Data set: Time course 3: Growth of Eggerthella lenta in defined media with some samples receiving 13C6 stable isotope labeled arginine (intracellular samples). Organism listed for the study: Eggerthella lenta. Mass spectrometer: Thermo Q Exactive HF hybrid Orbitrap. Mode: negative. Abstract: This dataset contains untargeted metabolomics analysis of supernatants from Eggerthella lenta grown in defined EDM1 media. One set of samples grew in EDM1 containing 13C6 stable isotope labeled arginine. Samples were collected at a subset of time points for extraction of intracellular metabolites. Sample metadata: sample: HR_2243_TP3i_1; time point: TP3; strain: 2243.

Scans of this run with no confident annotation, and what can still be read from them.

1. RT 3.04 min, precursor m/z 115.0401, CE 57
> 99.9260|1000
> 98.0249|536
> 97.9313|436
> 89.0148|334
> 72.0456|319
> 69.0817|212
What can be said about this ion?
Tentative composition C5H7O3-. This scan alone may not settle the call. Much of the strong signal is not assigned to this ion.

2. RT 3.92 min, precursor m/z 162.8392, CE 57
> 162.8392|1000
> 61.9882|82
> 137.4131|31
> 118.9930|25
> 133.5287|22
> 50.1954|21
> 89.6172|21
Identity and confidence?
Reads as inorganic or metal-containing ion. This scan alone may not settle the call.

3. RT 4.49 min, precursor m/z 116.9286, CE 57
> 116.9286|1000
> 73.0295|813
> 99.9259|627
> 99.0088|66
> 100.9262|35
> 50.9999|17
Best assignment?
No confident match or formula. The spectrum may be mixed.

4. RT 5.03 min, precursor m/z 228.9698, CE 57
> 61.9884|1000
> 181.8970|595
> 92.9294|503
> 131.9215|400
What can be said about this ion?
Reads as inorganic or metal-containing ion.

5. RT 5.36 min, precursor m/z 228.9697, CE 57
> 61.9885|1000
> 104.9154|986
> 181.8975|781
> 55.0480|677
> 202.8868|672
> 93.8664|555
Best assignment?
Reads as inorganic or metal-containing ion.

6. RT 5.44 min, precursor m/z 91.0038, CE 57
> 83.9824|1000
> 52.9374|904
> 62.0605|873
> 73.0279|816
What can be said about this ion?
Tentative composition C2H3O4-. Much of the strong signal is not assigned to this ion.

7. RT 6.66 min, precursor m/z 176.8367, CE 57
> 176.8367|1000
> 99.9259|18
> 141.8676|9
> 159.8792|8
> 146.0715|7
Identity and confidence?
Reads as inorganic or metal-containing ion.

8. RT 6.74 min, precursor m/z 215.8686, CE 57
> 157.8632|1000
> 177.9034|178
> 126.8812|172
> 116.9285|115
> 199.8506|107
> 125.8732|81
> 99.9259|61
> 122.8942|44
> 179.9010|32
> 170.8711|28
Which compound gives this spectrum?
Reads as inorganic or metal-containing ion.

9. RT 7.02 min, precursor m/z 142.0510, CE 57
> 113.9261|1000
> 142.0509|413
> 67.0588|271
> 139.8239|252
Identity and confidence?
Tentative composition C6H8NO3-. Much of the strong signal is not assigned to this ion.

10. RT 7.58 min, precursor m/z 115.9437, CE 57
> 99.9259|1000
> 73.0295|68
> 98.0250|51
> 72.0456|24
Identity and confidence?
Not annotated. The spectrum may be mixed.

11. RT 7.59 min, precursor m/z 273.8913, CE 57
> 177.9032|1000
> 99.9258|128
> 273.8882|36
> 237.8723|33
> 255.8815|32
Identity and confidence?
Reads as inorganic or metal-containing ion.

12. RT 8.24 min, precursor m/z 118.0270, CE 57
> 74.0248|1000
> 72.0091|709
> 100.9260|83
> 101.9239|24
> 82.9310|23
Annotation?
Not annotated. The spectrum may be mixed.

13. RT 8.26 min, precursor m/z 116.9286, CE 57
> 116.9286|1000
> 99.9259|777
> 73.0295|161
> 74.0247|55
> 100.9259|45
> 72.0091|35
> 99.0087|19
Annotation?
No annotation.

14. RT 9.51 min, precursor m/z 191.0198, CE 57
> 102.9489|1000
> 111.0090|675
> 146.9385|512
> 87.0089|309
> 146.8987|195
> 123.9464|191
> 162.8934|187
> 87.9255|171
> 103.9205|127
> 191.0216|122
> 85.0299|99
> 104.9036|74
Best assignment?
The ion is C6H7O7-. Much of the strong signal is not assigned to this ion. The spectrum may be mixed.

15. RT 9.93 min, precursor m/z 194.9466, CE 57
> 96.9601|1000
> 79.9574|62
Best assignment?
Reads as inorganic or metal-containing ion. This scan alone may not settle the call. The spectrum may be mixed.

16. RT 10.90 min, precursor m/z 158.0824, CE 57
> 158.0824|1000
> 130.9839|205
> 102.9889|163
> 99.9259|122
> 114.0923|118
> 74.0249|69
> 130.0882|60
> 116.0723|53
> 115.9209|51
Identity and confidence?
C7H12NO3-; most likely C7H13NO3 as [M-H]-. No structure assigned.

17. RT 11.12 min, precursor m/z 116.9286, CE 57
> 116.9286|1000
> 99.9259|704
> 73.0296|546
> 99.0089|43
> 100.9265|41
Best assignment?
No annotation. The spectrum may be mixed.

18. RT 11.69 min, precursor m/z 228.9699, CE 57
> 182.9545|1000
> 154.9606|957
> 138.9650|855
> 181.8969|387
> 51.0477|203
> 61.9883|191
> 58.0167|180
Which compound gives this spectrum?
Reads as inorganic or metal-containing ion.

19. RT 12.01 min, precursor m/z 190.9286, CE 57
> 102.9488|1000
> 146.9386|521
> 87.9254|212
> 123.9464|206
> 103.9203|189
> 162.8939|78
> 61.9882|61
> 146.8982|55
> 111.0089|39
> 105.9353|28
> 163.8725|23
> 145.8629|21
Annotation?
Reads as inorganic or metal-containing ion.

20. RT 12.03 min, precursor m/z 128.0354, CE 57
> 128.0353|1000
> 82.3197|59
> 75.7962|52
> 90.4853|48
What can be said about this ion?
The ion is C5H6NO3-. This scan alone may not settle the call.
